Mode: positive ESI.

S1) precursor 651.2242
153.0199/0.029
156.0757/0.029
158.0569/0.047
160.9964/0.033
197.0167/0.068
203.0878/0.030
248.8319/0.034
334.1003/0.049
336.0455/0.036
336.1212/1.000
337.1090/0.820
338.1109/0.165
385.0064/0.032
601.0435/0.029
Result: Tentative composition C36H36NaO10+. A better scan would help confirm this. Retention 4.5 min.
Peak assignments: 336.1212 C17H20O7+•

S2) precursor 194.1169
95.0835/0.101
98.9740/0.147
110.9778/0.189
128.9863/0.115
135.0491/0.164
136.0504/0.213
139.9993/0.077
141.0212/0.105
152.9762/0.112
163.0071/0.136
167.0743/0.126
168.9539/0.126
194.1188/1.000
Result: Tentative composition C11H16NO2+. A better scan would help confirm this. Much of the strong signal is not assigned to this ion. Retention 4.6 min.

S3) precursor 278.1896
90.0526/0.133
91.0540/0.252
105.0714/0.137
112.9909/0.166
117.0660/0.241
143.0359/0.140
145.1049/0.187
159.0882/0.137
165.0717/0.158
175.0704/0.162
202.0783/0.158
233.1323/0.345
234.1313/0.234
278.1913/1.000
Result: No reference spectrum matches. Formula: undetermined. Neutral losses: C2H7N to 233.1323. Low-mass fragments fit 91.0540 C7H7+. Retention 4.7 min.

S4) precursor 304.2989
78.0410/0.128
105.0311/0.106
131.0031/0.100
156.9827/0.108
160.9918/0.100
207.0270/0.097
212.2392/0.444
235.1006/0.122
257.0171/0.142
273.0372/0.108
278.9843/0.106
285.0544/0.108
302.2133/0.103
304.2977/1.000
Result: Tentative composition C21H38N+. A better scan would help confirm this. Retention 5.0 min.

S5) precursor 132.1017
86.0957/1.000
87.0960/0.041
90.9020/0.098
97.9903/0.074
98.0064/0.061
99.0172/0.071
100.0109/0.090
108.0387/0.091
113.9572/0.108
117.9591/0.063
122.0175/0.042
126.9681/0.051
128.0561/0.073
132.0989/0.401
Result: [M+H]+ of C6H13NO2; a weak lead is Leucine, CC(C)CC(N)C(=O)O or something close to it. Class: Carboxylic acids and derivatives. A better scan would help confirm this. Retention 5.3 min.
Structure candidates for C6H13NO2 [M+H]+, most likely first: Leucine, CC(C)CC(N)C(=O)O (0.56); Isoleucine, CCC(C)C(N)C(=O)O (0.08); other (0.36)
Peak assignments: 86.0957 C5H12N+ loss of CH2O2

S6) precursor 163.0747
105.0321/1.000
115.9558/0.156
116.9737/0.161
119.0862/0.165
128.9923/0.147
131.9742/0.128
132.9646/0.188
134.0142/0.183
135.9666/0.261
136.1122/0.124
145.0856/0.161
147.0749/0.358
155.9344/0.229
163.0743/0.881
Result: Tentative composition C10H11O2+. A better scan would help confirm this. Retention 5.3 min.

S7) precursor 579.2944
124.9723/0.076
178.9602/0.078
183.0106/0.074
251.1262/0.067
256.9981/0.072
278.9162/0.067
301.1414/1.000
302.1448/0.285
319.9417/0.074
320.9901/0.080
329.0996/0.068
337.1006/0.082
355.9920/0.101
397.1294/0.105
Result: Tentative composition C32H44NaO8+. Retention 5.7 min.
Peak assignments: 124.9723 CHO7+; 301.1414 C16H22NaO4+; 329.0996 C16H18NaO6+

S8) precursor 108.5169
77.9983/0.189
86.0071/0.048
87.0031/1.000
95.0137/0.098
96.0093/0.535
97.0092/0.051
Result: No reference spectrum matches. Formula: undetermined. Retention 6.2 min.

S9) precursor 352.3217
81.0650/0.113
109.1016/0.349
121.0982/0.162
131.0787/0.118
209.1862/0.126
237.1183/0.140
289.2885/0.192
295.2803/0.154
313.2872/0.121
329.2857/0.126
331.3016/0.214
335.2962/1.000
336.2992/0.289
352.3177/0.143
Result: Tentative composition C22H42NO2+. Retention 6.5 min.

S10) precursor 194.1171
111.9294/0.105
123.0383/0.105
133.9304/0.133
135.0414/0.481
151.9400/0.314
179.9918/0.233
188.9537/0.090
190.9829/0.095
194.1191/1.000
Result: Tentative composition C11H16NO2+. A better scan would help confirm this. Much of the strong signal is not assigned to this ion. Retention 7.0 min.

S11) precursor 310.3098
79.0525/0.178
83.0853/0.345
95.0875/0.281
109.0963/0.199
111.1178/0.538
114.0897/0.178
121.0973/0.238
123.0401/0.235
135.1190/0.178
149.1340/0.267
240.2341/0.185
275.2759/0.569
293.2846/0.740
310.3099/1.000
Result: Likely the lipid FA 20:1 amide (C20H39NO, [M+H]+). Retention 7.5 min.

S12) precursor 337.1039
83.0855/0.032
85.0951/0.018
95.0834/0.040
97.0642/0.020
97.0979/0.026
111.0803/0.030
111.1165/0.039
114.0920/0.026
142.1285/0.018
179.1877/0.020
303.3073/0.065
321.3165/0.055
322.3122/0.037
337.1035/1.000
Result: Tentative composition C18H18NaO5+. A better scan would help confirm this. Retention 8.3 min.

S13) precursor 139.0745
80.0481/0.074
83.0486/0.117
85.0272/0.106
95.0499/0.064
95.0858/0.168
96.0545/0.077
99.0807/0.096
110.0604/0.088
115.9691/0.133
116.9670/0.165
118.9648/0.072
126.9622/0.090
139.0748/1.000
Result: Tentative composition C8H11O2+. A better scan would help confirm this. Retention 8.5 min.

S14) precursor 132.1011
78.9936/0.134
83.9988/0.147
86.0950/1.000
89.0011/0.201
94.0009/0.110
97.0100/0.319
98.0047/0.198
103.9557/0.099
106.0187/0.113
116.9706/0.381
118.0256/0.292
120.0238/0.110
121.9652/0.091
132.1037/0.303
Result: Tentative composition C6H14NO2+. A better scan would help confirm this. Much of the strong signal is not assigned to this ion. Retention 9.2 min.

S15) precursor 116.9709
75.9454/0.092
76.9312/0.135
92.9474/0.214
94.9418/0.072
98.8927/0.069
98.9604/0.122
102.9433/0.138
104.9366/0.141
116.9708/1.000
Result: Likely inorganic or metal-containing ion. Retention 9.3 min.

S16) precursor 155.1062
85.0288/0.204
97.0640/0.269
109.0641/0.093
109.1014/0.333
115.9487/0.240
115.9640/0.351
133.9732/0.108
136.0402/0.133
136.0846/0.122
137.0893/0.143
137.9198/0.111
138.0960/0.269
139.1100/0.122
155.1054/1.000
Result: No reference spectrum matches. Formula: undetermined. Neutral losses: CH2O2 to 109.1014, C2H6O to 109.0641. Low-mass fragments fit 109.1014 C8H13+, 85.0288 C4H5O2+. Retention 9.3 min.

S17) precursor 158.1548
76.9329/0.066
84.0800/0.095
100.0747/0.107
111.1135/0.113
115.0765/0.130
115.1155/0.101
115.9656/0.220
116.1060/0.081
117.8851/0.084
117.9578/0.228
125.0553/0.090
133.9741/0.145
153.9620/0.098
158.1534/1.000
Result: Tentative composition C9H20NO+. A better scan would help confirm this. Retention 9.6 min.

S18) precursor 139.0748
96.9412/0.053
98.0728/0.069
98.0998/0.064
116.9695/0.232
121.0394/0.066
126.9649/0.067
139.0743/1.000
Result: Tentative composition C8H11O2+. A better scan would help confirm this. Retention 9.7 min.

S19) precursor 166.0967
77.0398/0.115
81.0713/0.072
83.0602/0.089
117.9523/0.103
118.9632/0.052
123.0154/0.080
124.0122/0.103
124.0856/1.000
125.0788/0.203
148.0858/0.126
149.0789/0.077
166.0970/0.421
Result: Tentative composition C8H12N3O+. A better scan would help confirm this. Retention 10.0 min.

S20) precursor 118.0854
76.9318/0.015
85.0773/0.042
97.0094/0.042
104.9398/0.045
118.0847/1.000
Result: Likely inorganic or metal-containing ion. A better scan would help confirm this. Retention 10.0 min.

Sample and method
Acquired on: maXis
This injection: run type: pooled QC
Dataset: CMI - UVA Fecal Metabolomics 10.11.2018
